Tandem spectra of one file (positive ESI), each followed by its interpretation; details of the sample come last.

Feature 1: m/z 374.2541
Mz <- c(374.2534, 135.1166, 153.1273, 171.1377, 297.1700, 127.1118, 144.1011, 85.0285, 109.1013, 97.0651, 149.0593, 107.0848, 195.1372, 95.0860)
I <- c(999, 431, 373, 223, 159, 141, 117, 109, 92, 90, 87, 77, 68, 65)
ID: C19H36NO6+; most likely C19H35NO6 as [M+H]+. No structure assigned. (p = 0.80). RT = 225 s.
Ranked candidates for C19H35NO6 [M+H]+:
  CCCCCC(O)C1CCC(CC(=O)OC(CC(=O)[O-])C[N+](C)(C)C)O1 (in silico): 0.12
  none of these: 0.88
Fragment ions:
  374.2534 precursor
  297.1700 C16H25O5+ (C3H11NO lost)
  195.1372 C12H19O2+ (C7H17NO4 lost)
  171.1377 C10H19O2+
  153.1273 C10H17O+
  149.0593 C9H9O2+
  144.1011 C7H14NO2+
  135.1166 C10H15+
  127.1118 C8H15O+
  109.1013 C8H13+
  107.0848 C8H11+
  97.0651 C6H9O+
  95.0860 C7H11+
  85.0285 C4H5O2+

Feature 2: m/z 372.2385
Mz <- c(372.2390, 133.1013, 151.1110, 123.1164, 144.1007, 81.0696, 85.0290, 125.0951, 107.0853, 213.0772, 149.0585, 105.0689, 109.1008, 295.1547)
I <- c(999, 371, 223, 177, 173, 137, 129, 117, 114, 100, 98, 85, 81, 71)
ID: Tentative composition C19H34NO6+. (p = 0.74). RT = 207 s.
Fragment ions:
  372.2390 precursor
  295.1547 C16H23O5+ (C3H11NO lost)
  151.1110 C10H15O+
  133.1013 C10H13+
  125.0951 C8H13O+
  123.1164 C9H15+
  109.1008 C8H13+
  107.0853 C8H11+
  105.0689 C8H9+
  85.0290 C4H5O2+
  81.0696 C6H9+

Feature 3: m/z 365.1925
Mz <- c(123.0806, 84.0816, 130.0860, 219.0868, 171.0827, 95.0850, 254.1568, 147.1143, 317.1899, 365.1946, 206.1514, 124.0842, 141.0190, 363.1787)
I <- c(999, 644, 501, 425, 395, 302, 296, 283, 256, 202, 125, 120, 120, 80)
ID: C16H33N2O3S2+; most likely C16H32N2O3S2 as [M+H]+. No structure assigned. (p = 0.75). RT = 229 s.
Ranked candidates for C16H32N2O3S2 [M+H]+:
  CSCCC(CCCCC(=O)NCCCCC(N)C(=O)O)SC (in silico): 0.18
  none of these: 0.82
Fragment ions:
  365.1946 precursor
  317.1899 C15H29N2O3S+ (CH4S lost)
  254.1568 C14H24NOS+ (C2H9NO2S lost)
  219.0868 C10H19OS2+ (C6H14N2O2 lost)
  171.0827 C9H15OS+ (C7H18N2O2S lost)
  130.0860 C6H12NO2+
  123.0806 C8H11O+
  95.0850 C7H11+
  84.0816 C5H10N+

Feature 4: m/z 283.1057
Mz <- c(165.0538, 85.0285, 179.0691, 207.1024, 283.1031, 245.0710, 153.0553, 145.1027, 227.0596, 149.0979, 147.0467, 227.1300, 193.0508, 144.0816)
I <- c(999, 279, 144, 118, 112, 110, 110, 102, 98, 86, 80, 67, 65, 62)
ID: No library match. No confident formula. Fragments with one fitting formula: 153.0553 C8H9O3+, 144.0816 C10H10N+, 85.0285 C4H5O2+. RT = 211 s

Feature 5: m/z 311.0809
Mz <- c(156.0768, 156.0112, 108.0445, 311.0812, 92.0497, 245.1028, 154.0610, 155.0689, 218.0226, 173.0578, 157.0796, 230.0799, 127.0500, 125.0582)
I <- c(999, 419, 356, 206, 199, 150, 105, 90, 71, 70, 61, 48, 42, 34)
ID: [M+H]+ of C12H14N4O4S, probably Sulfadimethoxine, COc1cc(NS(=O)(=O)c2ccc(N)cc2)nc(OC)n1. (p = 0.79). RT = 229 s.
Ranked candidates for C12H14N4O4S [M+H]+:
  Sulfadimethoxine, COc1cc(NS(=O)(=O)c2ccc(N)cc2)nc(OC)n1: 0.79
  sulphamoprine, COc1cc(OC)nc(NS(=O)(=O)c2ccc(N)cc2)n1: 0.09
  Sulfadoxine, COc1ncnc(NS(=O)(=O)c2ccc(N)cc2)c1OC: 0.05
  none of these: 0.07
Fragment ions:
  311.0812 precursor
  245.1028 C12H13N4O2+ (H2O2S lost)
  218.0226 C6H8N3O4S+ (C6H7N lost)
  156.0768 C6H10N3O2+ (C6H5NO2S lost)
  156.0112 C6H6NO2S+ (C6H9N3O2 lost)
  154.0610 C6H8N3O2+ (C6H7NO2S lost)
  127.0500 C5H7N2O2+ (C7H8N2O2S lost)
  108.0445 C6H6NO+
  92.0497 C6H6N+

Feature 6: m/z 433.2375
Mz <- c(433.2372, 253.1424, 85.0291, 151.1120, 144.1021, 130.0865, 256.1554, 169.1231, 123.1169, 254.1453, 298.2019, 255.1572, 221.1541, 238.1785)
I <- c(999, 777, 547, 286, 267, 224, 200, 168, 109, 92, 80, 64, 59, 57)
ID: Tentative composition C20H37N2O6S+. (p = 0.74). RT = 197 s.
Fragment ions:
  433.2372 precursor
  298.2019 C16H28NO4+ (C4H9NO2S lost)
  256.1554 C13H22NO4+ (C7H15NO2S lost)
  253.1424 C14H21O4+ (C6H16N2O2S lost)
  221.1541 C14H21O2+
  169.1231 C10H17O2+
  151.1120 C10H15O+
  144.1021 C7H14NO2+
  130.0865 C6H12NO2+
  123.1169 C9H15+
  85.0291 C4H5O2+

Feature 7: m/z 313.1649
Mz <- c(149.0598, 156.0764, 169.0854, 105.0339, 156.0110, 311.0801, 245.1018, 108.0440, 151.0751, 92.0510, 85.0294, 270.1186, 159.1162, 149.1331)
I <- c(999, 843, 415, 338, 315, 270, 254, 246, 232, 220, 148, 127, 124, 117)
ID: Tentative composition C16H25O6+. A better scan would help confirm this. (p = 0.77). RT = 227 s.
Fragment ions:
  245.1018 C11H17O6+ (C5H8 lost)
  169.0854 C9H13O3+ (C7H12O3 lost)
  159.1162 C12H15+ (C4H10O6 lost)
  151.0751 C9H11O2+ (C7H14O4 lost)
  149.1331 C11H17+ (C5H8O6 lost)
  149.0598 C9H9O2+ (C7H16O4 lost)
  105.0339 C7H5O+
  85.0294 C4H5O2+

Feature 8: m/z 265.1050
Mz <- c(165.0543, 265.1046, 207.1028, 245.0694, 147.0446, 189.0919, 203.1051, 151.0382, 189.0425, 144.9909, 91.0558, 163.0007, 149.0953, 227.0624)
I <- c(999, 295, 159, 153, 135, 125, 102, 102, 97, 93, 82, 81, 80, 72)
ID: Tentative composition C12H18NaO5+. A better scan would help confirm this. (p = 0.76). RT = 209 s.
Fragment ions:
  265.1046 precursor
  203.1051 C11H16NaO2+ (CH2O3 lost)
  189.0919 C12H13O2+ (H5NaO3 lost)
  165.0543 C9H9O3+ (C3H9NaO2 lost)
  163.0007 C6H4NaO4+ (C6H14O lost)
  151.0382 C8H7O3+ (C4H11NaO2 lost)
  149.0953 C10H13O+ (C2H5NaO4 lost)
  147.0446 C9H7O2+ (C3H11NaO3 lost)

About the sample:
Sample origin: Homo sapiens
Instrument: impact
Material: Urine
Method: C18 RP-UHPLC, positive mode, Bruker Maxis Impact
Clinical group: non-type 1 diabetes
Project: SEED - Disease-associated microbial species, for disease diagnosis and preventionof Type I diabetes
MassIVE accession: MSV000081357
